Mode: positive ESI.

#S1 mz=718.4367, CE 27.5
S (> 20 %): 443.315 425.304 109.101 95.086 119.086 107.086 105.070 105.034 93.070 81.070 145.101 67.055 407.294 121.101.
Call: Tentative composition C36H64NO13+. (p = 0.60).
Fragment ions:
- 145.101 C11H13+
- 121.101 C9H13+
- 119.086 C9H11+
- 109.101 C8H13+
- 107.086 C8H11+
- 105.070 C8H9+
- 105.034 C7H5O+
- 95.086 C7H11+
- 93.070 C7H9+
- 81.070 C6H9+
- 67.055 C5H7+

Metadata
Source given for the study: Aconitum carmichaelii
MS platform: Q Exactive
Study: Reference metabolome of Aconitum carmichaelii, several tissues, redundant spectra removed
